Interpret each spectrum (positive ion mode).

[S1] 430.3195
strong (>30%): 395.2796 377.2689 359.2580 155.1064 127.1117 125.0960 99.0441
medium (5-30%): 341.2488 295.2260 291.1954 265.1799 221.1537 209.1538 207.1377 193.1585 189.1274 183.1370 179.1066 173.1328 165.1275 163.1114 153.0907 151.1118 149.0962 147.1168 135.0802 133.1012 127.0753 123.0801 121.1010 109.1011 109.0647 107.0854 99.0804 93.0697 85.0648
Small ions: 173.1328 C13H17+, 165.1275 C11H17O+, 163.1114 C11H15O+, 155.1064 C9H15O2+, 151.1118 C10H15O+, 149.0962 C10H13O+, 147.1168 C11H15+, 127.1117 C8H15O+, 127.0753 C7H11O2+, 109.1011 C8H13+, 109.0647 C7H9O+, 107.0854 C8H11+, 99.0804 C6H11O+, 99.0441 C5H7O2+, 93.0697 C7H9+, 85.0648 C5H9O+. No confident formula. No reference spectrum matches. It comes off at 4.5 min.

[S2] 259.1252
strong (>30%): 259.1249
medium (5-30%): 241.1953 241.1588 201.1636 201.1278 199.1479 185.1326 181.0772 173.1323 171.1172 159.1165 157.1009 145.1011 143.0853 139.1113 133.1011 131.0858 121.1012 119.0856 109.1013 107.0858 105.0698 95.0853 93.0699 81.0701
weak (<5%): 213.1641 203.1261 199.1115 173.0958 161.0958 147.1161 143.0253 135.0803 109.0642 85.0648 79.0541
Neutral losses: C6H6 to 181.0772. Small ions: 173.1323 C13H17+, 171.1172 C13H15+, 159.1165 C12H15+, 157.1009 C12H13+, 145.1011 C11H13+, 143.0853 C11H11+, 131.0858 C10H11+, 119.0856 C9H11+, 107.0858 C8H11+, 105.0698 C8H9+, 95.0853 C7H11+, 93.0699 C7H9+, 85.0648 C5H9O+, 81.0701 C6H9+, 79.0541 C6H7+. No confident formula. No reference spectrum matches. It comes off at 4.5 min.

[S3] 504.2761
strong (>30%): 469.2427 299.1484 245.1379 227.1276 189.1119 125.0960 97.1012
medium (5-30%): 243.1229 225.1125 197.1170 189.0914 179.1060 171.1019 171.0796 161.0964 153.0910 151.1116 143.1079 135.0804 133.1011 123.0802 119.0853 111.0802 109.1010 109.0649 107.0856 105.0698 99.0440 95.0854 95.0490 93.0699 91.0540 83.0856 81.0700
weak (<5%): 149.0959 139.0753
Small ions: 171.1019 C9H15O3+, 151.1116 C10H15O+, 119.0853 C9H11+, 111.0802 C7H11O+, 109.1010 C8H13+, 109.0649 C7H9O+, 107.0856 C8H11+, 105.0698 C8H9+, 99.0440 C5H7O2+, 97.1012 C7H13+, 95.0854 C7H11+, 95.0490 C6H7O+, 93.0699 C7H9+, 91.0540 C7H7+, 83.0856 C6H11+, 81.0700 C6H9+. No confident formula. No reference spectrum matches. It comes off at 4.5 min.

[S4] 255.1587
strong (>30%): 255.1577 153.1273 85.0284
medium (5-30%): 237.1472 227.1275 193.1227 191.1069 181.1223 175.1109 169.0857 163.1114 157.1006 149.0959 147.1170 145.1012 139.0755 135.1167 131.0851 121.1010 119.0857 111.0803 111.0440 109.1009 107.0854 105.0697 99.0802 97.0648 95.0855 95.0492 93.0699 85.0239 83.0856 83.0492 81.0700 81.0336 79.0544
Ion formula C14H23O4+; adduct and structure open. This scan alone may not settle the call. It comes off at 4.5 min.
Peaks: 79.0544: C6H7+; 81.0336: C5H5O+; 81.0700: C6H9+; 83.0492: C5H7O+; 83.0856: C6H11+; 85.0284: C4H5O2+; 93.0699: C7H9+; 95.0492: C6H7O+; 95.0855: C7H11+; 97.0648: C6H9O+; 99.0802: C6H11O+; 105.0697: C8H9+; 107.0854: C8H11+; 109.1009: C8H13+; 111.0440: C6H7O2+; 111.0803: C7H11O+; 119.0857: C9H11+; 131.0851: C10H11+; 135.1167: C10H15+; 139.0755: C8H11O2+; 145.1012: C11H13+; 147.1170: C11H15+; 149.0959: C10H13O+; 153.1273: C10H17O+; 157.1006: C12H13+ (C2H10O4 lost); 163.1114: C11H15O+ (C3H8O3 lost); 169.0857: C9H13O3+ (C5H10O lost); 175.1109: C12H15O+ (C2H8O3 lost); 181.1223: C11H17O2+ (C3H6O2 lost); 191.1069: C12H15O2+ (C2H8O2 lost); 193.1227: C12H17O2+ (C2H6O2 lost); 227.1275: C12H19O4+ (C2H4 lost); 255.1577: precursor

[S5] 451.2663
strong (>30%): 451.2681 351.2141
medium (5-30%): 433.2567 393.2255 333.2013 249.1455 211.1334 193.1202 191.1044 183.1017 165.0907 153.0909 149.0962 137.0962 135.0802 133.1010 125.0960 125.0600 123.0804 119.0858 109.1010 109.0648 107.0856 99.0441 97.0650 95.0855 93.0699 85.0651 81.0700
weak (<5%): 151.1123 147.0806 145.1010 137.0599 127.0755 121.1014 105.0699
Neutral losses: H2O to 433.2567. Tentative formulas, best first: C23H40NaO7+ (score 0.59, explains 100%). Top candidate: [M+Na]+ of C23H40O7. Assuming C23H40NaO7+: main product ions: 433.2567 C23H38NaO6+, 393.2255 C20H34NaO6+, 351.2141 C18H32NaO5+, 249.1455 C13H22NaO3+, 211.1334 C12H19O3+, 193.1202 C10H18NaO2+, 191.1044 C10H16NaO2+, 183.1017 C10H15O3+, 165.0907 C10H13O2+, 153.0909 C9H13O2+, 151.1123 C10H15O+, 149.0962 C10H13O+, 147.0806 C10H11O+, 145.1010 C11H13+, 137.0962 C9H13O+, 137.0599 C8H9O2+, 127.0755 C7H11O2+, 125.0600 C7H9O2+, 119.0858 C9H11+, 109.1010 C8H13+, 109.0648 C7H9O+, 107.0856 C8H11+, 105.0699 C8H9+, 99.0441 C5H7O2+, 97.0650 C6H9O+, 95.0855 C7H11+, 93.0699 C7H9+, 85.0651 C5H9O+, 81.0700 C6H9+. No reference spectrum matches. It comes off at 4.4 min.

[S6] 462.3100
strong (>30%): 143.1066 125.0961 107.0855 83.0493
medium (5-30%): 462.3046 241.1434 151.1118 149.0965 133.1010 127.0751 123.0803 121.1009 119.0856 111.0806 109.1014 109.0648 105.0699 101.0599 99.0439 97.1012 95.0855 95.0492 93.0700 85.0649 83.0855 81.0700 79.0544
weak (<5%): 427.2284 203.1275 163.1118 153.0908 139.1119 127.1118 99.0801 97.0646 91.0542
Small ions: 151.1118 C10H15O+, 149.0965 C10H13O+, 143.1066 C8H15O2+, 127.0751 C7H11O2+, 119.0856 C9H11+, 111.0806 C7H11O+, 109.1014 C8H13+, 109.0648 C7H9O+, 107.0855 C8H11+, 105.0699 C8H9+, 101.0599 C5H9O2+, 99.0439 C5H7O2+, 97.1012 C7H13+, 95.0855 C7H11+, 95.0492 C6H7O+, 93.0700 C7H9+, 85.0649 C5H9O+, 83.0855 C6H11+, 83.0493 C5H7O+, 81.0700 C6H9+, 79.0544 C6H7+. No confident formula. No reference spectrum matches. It comes off at 4.4 min.

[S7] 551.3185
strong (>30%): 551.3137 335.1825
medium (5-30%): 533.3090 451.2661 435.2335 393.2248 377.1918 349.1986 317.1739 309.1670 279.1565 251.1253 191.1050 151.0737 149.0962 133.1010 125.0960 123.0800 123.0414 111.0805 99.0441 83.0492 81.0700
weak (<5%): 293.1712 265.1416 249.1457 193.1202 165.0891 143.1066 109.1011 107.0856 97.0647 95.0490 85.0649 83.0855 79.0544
Small ions: 149.0962 C10H13O+, 111.0805 C7H11O+, 99.0441 C5H7O2+, 83.0492 C5H7O+, 81.0700 C6H9+. No confident formula. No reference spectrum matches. It comes off at 4.6 min.

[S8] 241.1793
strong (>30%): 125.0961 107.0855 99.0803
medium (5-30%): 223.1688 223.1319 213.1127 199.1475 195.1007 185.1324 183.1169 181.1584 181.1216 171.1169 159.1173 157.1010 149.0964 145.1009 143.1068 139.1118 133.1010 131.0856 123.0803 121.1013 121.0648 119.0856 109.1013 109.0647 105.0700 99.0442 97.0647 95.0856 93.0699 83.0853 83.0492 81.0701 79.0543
Ion formula probably C14H25O3+. This scan alone may not settle the call. It comes off at 4.5 min.
Peaks: 79.0543: C6H7+; 81.0701: C6H9+; 83.0492: C5H7O+; 83.0853: C6H11+; 93.0699: C7H9+; 95.0856: C7H11+; 97.0647: C6H9O+; 99.0442: C5H7O2+; 99.0803: C6H11O+; 105.0700: C8H9+; 107.0855: C8H11+; 109.0647: C7H9O+; 109.1013: C8H13+; 119.0856: C9H11+; 121.0648: C8H9O+; 131.0856: C10H11+; 139.1118: C9H15O+; 143.1068: C8H15O2+ (C6H10O lost); 145.1009: C11H13+ (C3H12O3 lost); 157.1010: C12H13+ (C2H12O3 lost); 159.1173: C12H15+ (C2H10O3 lost); 171.1169: C13H15+ (CH10O3 lost); 181.1216: C11H17O2+ (C3H8O lost); 181.1584: C12H21O+ (C2H4O2 lost); 223.1688: C14H23O2+ (H2O lost)

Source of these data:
Study organism: Homo sapiens
Instrument: Q Exactive
Study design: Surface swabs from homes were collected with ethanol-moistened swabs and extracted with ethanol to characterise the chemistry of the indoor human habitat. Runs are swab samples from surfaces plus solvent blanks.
Setting: house
Extract: ethanol
Material: surface swab
Study: Homechem LCMS data
MassIVE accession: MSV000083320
